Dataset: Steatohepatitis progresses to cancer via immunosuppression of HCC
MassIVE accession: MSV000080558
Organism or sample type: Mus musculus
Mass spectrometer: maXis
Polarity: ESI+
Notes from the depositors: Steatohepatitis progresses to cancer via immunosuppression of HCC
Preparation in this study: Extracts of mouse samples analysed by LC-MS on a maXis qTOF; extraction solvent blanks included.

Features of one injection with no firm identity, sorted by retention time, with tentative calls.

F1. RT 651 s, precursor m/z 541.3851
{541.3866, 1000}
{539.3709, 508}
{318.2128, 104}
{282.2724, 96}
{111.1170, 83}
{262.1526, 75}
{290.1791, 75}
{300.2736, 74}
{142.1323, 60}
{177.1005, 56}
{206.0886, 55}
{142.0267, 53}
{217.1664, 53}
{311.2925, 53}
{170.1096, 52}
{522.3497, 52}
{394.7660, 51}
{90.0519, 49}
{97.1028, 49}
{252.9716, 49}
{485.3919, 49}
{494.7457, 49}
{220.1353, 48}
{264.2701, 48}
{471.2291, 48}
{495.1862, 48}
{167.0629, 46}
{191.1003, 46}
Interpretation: Tentative composition C34H53O5+. This scan alone may not settle the call.

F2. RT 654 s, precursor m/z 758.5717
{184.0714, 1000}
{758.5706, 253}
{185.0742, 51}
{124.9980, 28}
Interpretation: A weak lead: PC 34:2, C42H80NO8P, [M+H]+.
Assigned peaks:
  758.5706 = C42H81NO8P+ (precursor)
  184.0714 = C5H15NO4P+

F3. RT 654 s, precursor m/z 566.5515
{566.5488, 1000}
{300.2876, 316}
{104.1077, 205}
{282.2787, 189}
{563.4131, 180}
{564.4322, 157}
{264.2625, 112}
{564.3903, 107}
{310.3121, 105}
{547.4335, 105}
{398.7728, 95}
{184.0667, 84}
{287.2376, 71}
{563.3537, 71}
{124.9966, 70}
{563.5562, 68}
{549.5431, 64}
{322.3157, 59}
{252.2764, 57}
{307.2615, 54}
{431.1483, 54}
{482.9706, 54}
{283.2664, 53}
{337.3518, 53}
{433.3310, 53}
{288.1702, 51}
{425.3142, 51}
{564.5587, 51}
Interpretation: Tentative composition C36H72NO3+. This scan alone may not settle the call.

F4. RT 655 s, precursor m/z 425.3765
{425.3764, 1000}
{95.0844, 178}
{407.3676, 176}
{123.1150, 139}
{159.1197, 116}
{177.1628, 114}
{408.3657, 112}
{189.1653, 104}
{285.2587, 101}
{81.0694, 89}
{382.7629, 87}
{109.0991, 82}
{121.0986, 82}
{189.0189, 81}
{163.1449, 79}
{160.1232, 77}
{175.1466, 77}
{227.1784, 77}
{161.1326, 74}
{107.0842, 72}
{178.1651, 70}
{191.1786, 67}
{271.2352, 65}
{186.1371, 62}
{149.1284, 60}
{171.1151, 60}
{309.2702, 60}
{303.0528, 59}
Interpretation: Composition C30H49O+; not identified further.

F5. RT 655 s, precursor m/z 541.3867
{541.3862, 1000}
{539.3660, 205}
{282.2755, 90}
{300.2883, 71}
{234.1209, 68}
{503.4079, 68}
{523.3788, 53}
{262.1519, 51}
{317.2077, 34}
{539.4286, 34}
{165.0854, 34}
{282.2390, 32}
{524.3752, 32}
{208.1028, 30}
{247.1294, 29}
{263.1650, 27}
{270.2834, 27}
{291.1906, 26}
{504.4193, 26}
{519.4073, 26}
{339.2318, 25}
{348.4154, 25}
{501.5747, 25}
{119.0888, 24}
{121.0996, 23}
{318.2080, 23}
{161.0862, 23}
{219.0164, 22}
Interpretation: Tentative composition C34H53O5+. This scan alone may not settle the call.

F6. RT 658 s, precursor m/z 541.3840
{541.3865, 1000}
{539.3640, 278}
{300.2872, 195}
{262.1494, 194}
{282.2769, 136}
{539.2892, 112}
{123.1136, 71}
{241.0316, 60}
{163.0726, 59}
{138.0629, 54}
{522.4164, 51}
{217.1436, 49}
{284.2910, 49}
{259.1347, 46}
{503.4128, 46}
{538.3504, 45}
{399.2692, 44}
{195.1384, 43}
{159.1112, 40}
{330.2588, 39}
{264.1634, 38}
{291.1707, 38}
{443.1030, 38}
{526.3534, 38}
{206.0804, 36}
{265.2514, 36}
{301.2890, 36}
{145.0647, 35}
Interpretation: Unknown.

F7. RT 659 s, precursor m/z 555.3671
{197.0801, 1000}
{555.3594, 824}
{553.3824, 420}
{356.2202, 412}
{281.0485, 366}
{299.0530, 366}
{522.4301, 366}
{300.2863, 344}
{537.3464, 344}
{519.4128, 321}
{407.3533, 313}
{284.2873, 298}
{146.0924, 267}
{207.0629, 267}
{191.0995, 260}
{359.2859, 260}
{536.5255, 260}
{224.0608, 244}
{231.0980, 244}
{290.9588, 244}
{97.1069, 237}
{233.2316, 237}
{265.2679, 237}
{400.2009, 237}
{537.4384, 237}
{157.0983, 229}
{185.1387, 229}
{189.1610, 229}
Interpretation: Composition C34H51O6+; not identified further. This scan alone may not settle the call.

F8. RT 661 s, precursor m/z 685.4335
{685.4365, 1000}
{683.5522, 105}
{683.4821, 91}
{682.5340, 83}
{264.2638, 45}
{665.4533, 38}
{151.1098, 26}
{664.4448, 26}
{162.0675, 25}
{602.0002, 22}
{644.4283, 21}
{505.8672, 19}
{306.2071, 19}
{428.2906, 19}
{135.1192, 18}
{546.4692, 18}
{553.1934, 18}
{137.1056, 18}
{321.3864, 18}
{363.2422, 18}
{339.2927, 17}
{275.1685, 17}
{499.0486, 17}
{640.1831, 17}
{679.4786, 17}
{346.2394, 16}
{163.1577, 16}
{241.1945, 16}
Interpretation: Tentative composition C42H63NaO4P+. This ion alone may not settle the call.

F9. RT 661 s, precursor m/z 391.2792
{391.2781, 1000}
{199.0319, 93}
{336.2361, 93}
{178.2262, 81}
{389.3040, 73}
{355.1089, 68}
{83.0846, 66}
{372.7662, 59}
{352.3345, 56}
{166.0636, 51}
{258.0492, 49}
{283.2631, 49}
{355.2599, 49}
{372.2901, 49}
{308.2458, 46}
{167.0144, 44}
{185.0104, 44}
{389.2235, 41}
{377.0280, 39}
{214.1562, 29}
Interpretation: Tentative composition C22H40NaO4+. This ion alone may not settle the call.

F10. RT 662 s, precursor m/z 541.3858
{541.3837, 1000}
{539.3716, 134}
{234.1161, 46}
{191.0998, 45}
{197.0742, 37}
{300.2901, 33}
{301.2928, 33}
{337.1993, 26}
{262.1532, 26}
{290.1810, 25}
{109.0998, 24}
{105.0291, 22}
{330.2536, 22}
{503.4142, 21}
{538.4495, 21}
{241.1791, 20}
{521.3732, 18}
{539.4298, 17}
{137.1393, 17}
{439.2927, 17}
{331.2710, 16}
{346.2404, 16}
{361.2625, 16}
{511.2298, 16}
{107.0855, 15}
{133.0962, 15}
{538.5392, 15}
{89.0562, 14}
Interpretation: Losses from the precursor: HF to 521.3732. Low-mass fragments fit 107.0855 C8H11+.

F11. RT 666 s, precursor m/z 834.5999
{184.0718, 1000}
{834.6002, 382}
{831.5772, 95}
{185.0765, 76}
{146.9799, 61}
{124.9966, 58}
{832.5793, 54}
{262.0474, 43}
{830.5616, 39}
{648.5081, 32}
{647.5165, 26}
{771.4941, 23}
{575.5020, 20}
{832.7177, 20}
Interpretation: Probably PC 40:6, C48H84NO8P, as [M+H]+.
Assigned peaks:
  834.6002 = C48H85NO8P+ (precursor)
  184.0718 = C5H15NO4P+

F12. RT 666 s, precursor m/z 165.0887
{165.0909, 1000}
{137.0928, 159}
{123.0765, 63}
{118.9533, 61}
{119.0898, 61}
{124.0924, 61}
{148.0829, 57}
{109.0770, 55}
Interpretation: Composition C10H13O2+; not identified further. This scan alone may not settle the call.

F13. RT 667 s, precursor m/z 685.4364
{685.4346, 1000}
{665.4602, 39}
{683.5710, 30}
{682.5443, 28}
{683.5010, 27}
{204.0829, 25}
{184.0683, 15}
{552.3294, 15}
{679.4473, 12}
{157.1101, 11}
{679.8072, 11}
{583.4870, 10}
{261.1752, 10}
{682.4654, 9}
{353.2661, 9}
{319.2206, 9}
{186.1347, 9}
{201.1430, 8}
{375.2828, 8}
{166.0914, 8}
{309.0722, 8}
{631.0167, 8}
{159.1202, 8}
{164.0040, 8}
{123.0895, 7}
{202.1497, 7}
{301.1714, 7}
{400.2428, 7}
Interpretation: Tentative composition C42H63NaO4P+. This ion alone may not settle the call.

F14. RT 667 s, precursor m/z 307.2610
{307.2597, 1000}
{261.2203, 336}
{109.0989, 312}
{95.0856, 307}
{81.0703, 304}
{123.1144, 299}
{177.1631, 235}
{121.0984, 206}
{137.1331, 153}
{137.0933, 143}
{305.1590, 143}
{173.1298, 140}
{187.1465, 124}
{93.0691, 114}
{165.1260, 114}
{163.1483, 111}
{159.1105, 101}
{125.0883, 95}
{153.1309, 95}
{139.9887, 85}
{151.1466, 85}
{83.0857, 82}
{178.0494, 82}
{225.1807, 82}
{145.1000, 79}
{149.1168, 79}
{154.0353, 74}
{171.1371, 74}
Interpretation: Composition C20H35O2+; not identified further.
Assigned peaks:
  307.2597 = C20H35O2+ (precursor)
  261.2203 = C18H29O+ (C2H6O lost)
  225.1807 = C14H25O2+ (C6H10 lost)
  177.1631 = C13H21+
  171.1371 = C10H19O2+
  165.1260 = C11H17O+
  151.1466 = C11H19+
  145.1000 = C11H13+
  137.0933 = C9H13O+
  123.1144 = C9H15+
  121.0984 = C9H13+
  109.0989 = C8H13+
  95.0856 = C7H11+
  93.0691 = C7H9+
  83.0857 = C6H11+
  81.0703 = C6H9+

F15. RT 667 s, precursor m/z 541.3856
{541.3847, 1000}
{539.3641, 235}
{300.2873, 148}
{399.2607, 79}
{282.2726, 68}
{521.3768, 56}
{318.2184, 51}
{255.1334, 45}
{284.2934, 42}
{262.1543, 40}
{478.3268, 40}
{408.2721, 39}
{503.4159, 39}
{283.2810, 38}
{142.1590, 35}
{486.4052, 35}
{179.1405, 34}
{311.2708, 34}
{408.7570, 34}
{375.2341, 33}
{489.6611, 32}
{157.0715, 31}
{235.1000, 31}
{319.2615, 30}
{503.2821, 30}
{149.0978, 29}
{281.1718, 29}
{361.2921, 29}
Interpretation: Losses from the precursor: HF to 521.3768. Low-mass fragments fit 142.1590 C9H20N+.

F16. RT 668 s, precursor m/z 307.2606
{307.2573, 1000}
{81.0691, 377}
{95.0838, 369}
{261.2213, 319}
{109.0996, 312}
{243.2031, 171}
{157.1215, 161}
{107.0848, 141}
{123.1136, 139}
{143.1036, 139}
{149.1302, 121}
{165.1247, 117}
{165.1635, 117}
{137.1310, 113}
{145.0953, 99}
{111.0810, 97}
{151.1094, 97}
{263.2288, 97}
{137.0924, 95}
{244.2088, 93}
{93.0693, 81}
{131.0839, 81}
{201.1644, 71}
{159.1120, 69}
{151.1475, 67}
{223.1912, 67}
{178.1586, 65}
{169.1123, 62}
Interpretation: A weak lead: FA 18:3 ethyl ester, C20H34O2, [M+H]+.
Assigned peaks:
  307.2573 = C20H35O2+ (precursor)
  261.2213 = C18H29O+ (C2H6O lost)
  165.1635 = C12H21+
  165.1247 = C11H17O+
  157.1215 = C9H17O2+
  151.1475 = C11H19+
  151.1094 = C10H15O+
  149.1302 = C11H17+
  137.1310 = C10H17+
  131.0839 = C10H11+
  111.0810 = C7H11O+
  109.0996 = C8H13+
  107.0848 = C8H11+
  95.0838 = C7H11+
  93.0693 = C7H9+
  81.0691 = C6H9+

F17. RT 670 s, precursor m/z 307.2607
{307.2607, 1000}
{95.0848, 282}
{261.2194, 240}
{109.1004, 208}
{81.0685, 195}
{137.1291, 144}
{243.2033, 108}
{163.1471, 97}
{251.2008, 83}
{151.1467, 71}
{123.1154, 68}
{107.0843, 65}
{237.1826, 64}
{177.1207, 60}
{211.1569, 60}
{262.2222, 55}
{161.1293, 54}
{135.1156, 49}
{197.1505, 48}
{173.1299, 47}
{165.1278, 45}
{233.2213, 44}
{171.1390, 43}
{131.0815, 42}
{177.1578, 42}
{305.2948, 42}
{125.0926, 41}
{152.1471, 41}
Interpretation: Probably FA 18:3 ethyl ester, C20H34O2, as [M+H]+.
Assigned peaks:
  307.2607 = C20H35O2+ (precursor)
  261.2194 = C18H29O+ (C2H6O lost)
  237.1826 = C15H25O2+ (C5H10 lost)
  197.1505 = C12H21O2+
  163.1471 = C12H19+
  161.1293 = C12H17+
  151.1467 = C11H19+
  135.1156 = C10H15+
  123.1154 = C9H15+
  109.1004 = C8H13+
  107.0843 = C8H11+
  95.0848 = C7H11+
  81.0685 = C6H9+

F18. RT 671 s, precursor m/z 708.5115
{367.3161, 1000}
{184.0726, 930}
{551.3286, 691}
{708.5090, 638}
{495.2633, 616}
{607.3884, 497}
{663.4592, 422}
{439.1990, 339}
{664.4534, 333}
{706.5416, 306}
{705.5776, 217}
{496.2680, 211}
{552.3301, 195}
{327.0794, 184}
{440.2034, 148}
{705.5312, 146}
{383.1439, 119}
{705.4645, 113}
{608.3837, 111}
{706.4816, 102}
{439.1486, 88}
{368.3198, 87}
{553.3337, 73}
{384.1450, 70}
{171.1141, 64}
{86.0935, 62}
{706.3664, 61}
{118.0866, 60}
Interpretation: Likely formula C37H74NO9P ([M+H]+, ion C37H75NO9P+). This scan alone may not settle the call.
Assigned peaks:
  708.5090 = C37H75NO9P+ (precursor)
  664.4534 = C34H67NO9P+ (C3H8 lost)
  663.4592 = C35H68O9P+ (C2H7N lost)
  608.3837 = C30H59NO9P+
  607.3884 = C31H60O9P+
  551.3286 = C27H52O9P+
  495.2633 = C23H44O9P+
  367.3161 = C23H43O3+
  171.1141 = C13H15+
  118.0866 = C5H12NO2+

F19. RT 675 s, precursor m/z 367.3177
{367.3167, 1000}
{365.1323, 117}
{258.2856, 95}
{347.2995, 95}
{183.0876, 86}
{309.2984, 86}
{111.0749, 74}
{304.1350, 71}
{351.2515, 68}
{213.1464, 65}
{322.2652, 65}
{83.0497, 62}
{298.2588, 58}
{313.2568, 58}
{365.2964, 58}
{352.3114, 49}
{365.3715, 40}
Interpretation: Tentative composition C21H44NaO3+. This scan alone may not settle the call.
